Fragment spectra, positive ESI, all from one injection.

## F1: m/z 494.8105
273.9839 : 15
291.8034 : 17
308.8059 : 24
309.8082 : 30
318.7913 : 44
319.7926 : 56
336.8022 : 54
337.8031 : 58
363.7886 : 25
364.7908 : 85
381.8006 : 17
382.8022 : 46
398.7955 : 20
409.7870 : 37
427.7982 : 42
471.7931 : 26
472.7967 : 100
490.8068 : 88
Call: Likely inorganic or metal-containing ion. Estimated probability 0.80. Elutes at 6.7 min. Collision energy 35.

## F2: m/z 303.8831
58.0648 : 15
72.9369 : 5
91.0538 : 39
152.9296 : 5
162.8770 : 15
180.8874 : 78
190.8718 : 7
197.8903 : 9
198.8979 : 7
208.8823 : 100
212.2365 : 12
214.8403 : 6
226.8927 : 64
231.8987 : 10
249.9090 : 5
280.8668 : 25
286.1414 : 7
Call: Likely inorganic or metal-containing ion. Estimated probability 0.80. Elutes at 6.8 min. Collision energy 35.

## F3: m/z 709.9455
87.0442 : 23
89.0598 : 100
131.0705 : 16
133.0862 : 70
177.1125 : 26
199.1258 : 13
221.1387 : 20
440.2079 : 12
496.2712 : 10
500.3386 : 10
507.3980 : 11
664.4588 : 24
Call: Not annotated. The spectrum may be mixed. Elutes at 6.8 min. Collision energy 35.

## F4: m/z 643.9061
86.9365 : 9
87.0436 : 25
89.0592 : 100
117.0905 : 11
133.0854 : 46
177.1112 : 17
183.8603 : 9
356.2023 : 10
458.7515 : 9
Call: Not annotated. The spectrum may be mixed. Elutes at 6.8 min. Collision energy 35.

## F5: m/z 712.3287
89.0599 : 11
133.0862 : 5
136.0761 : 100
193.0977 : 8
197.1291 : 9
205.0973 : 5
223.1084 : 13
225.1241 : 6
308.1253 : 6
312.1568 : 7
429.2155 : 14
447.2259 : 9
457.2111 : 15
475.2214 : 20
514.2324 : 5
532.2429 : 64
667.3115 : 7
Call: Likely formula C34H45N7O10 ([M+H]+, ion C34H46N7O10+). Estimated probability 0.85. Elutes at 6.8 min. Collision energy 35.
Structure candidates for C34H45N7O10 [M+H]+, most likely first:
- 0.11 CC(C)CC(NC(=O)C1CCC(=O)N1)C(=O)NC(CO)C(=O)NC(Cc1ccc(O)cc1)C(=O)NCC(=O)NC(Cc1ccc(O)cc1)C(N)=O (in silico)
- 0.03 CCC(C)C(NC(=O)C1CCC(=O)N1)C(=O)NC(CO)C(=O)NC(Cc1ccc(O)cc1)C(=O)NCC(=O)NC(Cc1ccc(O)cc1)C(N)=O (in silico)
- 0.86 none of these
Fragment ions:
- 514.2324: C30H32N3O5+
- 475.2214: C28H31N2O5+
- 457.2111: C28H29N2O4+
- 447.2259: C27H31N2O4+
- 429.2155: C27H29N2O3+
- 223.1084: C14H13N3+•

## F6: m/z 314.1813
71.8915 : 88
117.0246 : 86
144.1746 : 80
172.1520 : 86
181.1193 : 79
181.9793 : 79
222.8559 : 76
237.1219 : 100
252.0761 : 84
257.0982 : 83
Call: Composition C13H24N5O4+; not identified further. A better scan would help confirm this. Much of the strong signal is not assigned to this ion. Elutes at 6.8 min. Collision energy 35.

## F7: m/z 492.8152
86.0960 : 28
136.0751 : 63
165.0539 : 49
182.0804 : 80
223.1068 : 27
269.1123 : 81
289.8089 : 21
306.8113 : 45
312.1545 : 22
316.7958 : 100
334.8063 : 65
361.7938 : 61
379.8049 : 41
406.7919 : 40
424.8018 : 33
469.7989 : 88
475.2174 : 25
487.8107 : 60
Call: Likely inorganic or metal-containing ion. Estimated probability 0.80. The spectrum may be mixed. Elutes at 6.8 min. Collision energy 35.

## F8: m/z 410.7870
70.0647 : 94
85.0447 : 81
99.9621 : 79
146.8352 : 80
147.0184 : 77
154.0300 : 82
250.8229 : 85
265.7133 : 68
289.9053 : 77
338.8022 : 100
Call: Likely inorganic or metal-containing ion. A better scan would help confirm this. Estimated probability 0.78. Elutes at 6.8 min. Collision energy 35.

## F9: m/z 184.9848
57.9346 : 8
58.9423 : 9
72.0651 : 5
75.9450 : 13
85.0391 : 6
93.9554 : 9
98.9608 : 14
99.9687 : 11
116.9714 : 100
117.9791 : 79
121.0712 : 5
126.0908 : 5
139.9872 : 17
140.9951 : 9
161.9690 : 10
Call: Likely inorganic or metal-containing ion. Estimated probability 0.80. Elutes at 6.8 min. Collision energy 35.

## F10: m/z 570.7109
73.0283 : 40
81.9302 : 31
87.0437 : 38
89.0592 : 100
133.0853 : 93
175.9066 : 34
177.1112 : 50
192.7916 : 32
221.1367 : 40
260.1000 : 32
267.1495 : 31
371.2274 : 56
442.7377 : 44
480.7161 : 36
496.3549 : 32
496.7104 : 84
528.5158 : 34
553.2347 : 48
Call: Likely inorganic or metal-containing ion. A better scan would help confirm this. Estimated probability 0.78. The spectrum may be mixed. Elutes at 6.8 min. Collision energy 35.

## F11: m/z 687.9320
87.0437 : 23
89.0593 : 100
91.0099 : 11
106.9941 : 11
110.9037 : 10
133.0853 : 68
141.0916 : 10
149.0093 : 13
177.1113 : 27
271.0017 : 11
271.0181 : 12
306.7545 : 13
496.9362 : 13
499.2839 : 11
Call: Unknown. The spectrum may be mixed. Elutes at 6.8 min. Collision energy 35.

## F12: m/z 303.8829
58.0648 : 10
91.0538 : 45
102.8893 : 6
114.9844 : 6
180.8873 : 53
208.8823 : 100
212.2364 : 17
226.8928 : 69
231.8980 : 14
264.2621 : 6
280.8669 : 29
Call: Likely inorganic or metal-containing ion. Estimated probability 0.80. Elutes at 6.8 min. Collision energy 35.

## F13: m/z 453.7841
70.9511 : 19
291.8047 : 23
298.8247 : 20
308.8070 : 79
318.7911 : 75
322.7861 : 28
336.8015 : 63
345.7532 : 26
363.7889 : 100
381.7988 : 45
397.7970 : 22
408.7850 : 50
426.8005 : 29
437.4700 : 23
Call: Likely inorganic or metal-containing ion. Estimated probability 0.80. Elutes at 6.8 min. Collision energy 35.

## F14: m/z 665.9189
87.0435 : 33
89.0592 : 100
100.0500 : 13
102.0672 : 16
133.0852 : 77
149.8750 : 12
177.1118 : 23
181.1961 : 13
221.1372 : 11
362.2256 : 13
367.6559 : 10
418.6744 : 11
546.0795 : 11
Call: No confident match or formula. The spectrum may be mixed. Elutes at 6.8 min. Collision energy 35.

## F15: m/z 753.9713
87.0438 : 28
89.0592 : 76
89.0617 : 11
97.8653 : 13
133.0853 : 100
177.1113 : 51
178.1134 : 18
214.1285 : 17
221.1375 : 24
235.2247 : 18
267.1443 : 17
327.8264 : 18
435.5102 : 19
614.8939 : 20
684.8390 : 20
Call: Unknown. The spectrum may be mixed. Elutes at 6.8 min. Collision energy 35.

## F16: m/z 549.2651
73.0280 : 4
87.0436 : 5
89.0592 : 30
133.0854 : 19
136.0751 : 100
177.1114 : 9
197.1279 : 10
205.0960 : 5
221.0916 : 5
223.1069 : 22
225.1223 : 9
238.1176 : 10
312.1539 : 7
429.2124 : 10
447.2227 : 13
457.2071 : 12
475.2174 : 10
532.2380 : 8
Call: Likely formula C25H36N6O8 ([M+H]+, ion C25H37N6O8+). Class: Polypeptides. Estimated probability 0.90. The spectrum may be mixed. Elutes at 6.8 min. Collision energy 35.
Fragment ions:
- 532.2380: C25H34N5O8+
- 475.2174: C23H31N4O7+
- 457.2071: C23H29N4O6+
- 447.2227: C22H31N4O6+
- 312.1539: C14H22N3O5+
- 238.1176: C11H16N3O3+
- 225.1223: C11H17N2O3+
- 223.1069: C11H15N2O3+
- 221.0916: C11H13N2O3+
- 205.0960: C11H13N2O2+
- 197.1279: C10H17N2O2+
- 177.1114: C8H17O4+
- 136.0751: C8H10NO+
- 133.0854: C6H13O3+
- 89.0592: C4H9O2+
- 87.0436: C4H7O2+
- 73.0280: C3H5O2+

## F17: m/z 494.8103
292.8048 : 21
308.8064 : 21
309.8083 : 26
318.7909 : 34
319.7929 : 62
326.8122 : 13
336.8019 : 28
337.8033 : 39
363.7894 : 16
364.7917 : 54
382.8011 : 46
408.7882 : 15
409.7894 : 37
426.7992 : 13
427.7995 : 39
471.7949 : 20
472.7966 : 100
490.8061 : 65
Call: Likely inorganic or metal-containing ion. Estimated probability 0.80. Elutes at 6.8 min. Collision energy 35.

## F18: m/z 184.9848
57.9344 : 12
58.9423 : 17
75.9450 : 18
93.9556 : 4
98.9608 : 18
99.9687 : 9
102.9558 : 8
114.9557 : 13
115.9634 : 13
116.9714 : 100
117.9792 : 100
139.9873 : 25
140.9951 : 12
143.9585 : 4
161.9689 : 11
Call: Likely inorganic or metal-containing ion. Estimated probability 0.80. Elutes at 6.9 min. Collision energy 35.

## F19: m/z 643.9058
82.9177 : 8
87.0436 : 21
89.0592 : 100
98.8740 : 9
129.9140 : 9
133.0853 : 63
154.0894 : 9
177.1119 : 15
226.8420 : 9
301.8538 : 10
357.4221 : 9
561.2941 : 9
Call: Not annotated. The spectrum may be mixed. Elutes at 6.9 min. Collision energy 35.

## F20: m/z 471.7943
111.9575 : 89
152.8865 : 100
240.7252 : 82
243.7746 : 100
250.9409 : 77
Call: Likely inorganic or metal-containing ion. Estimated probability 0.65. Elutes at 6.9 min. Collision energy 35.

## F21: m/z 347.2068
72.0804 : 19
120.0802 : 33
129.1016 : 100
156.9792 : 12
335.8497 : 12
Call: Best ion formula, uncertain: C18H27N4O3+. Estimated probability 0.51. Elutes at 6.9 min. Collision energy 35.
Structure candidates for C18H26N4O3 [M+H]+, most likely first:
- 0.25 CC(C)C(NC(=O)Nc1ccccc1)C(=O)N1CCC(C(N)=O)CC1
- 0.75 none of these
Fragment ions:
- 129.1016: C6H13N2O+
- 120.0802: C8H10N+
- 72.0804: C4H10N+

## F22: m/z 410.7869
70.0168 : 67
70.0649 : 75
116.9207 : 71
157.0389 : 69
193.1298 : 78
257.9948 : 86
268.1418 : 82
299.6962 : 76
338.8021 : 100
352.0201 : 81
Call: Likely inorganic or metal-containing ion. A better scan would help confirm this. Estimated probability 0.78. Elutes at 6.9 min. Collision energy 35.

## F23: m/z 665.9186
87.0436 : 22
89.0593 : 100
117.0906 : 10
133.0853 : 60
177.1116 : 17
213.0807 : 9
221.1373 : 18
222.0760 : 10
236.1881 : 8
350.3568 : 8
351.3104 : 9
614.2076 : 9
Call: Unknown. The spectrum may be mixed. Elutes at 6.9 min. Collision energy 35.

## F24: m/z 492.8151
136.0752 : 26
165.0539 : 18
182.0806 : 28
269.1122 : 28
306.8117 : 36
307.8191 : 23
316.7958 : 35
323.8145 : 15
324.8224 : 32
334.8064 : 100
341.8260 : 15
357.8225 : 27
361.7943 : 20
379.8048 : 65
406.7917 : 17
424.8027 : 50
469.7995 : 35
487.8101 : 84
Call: Likely inorganic or metal-containing ion. Estimated probability 0.80. Elutes at 6.9 min. Collision energy 35.

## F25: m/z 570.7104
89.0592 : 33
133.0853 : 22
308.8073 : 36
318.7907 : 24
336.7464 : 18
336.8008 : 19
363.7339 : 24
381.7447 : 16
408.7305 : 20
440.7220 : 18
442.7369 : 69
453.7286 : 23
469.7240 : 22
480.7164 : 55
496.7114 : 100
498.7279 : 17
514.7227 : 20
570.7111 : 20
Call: Likely inorganic or metal-containing ion. Estimated probability 0.80. Elutes at 6.9 min. Collision energy 35.

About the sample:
Sample origin: Homo sapiens
MS platform: Obitrap ID-X Tribrid
Study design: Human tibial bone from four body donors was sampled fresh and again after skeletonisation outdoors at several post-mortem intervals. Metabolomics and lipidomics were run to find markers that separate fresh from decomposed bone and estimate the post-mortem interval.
Method: HILIC, positive ESI, metabolomics
Material: tibial bone
Time: 834 days post-mortem
Clinical group: deceased body donor
Decomposition stage: Skeletonised
Data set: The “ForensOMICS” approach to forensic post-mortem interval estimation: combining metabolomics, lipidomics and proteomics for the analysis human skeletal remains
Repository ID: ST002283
